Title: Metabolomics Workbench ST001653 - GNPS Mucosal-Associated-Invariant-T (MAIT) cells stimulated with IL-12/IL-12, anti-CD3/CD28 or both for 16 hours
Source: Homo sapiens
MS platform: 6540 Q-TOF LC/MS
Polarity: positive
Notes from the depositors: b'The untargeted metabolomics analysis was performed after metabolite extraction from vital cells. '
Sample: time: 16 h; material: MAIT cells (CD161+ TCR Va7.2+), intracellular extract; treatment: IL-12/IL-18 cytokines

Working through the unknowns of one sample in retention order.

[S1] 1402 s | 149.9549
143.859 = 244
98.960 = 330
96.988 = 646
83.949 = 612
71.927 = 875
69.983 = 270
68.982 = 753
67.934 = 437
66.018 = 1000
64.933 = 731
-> Reads as inorganic or metal-containing ion. Confidence 0.65.

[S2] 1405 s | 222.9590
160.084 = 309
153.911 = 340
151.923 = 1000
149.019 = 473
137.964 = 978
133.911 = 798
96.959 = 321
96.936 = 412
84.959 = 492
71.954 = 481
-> Reads as inorganic or metal-containing ion. Confidence 0.65.

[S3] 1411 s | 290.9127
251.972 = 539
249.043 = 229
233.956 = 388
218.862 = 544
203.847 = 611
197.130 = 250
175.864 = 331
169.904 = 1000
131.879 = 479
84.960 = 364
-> Reads as inorganic or metal-containing ion. Confidence 0.65.

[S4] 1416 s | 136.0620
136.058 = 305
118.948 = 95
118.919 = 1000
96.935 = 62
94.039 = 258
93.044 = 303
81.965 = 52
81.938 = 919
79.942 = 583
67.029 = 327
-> Best ion formula, uncertain: C5H6N5+. Much of the strong signal is not assigned to this ion.

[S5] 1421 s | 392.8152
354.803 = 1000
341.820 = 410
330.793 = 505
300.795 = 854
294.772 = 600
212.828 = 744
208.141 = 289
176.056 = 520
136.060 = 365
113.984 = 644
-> Reads as inorganic or metal-containing ion. Confidence 0.65.

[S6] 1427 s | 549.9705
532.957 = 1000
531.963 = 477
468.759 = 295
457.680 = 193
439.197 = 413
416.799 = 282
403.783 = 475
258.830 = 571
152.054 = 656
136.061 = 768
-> Reads as inorganic or metal-containing ion. Confidence 0.65.

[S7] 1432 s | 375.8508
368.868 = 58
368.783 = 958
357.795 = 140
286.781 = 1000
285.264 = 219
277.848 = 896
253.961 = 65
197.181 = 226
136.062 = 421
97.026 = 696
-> Reads as inorganic or metal-containing ion. Confidence 0.65.

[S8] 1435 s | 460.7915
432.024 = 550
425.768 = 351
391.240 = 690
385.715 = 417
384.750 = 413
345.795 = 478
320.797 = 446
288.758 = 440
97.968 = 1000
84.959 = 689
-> Reads as inorganic or metal-containing ion. Confidence 0.65.
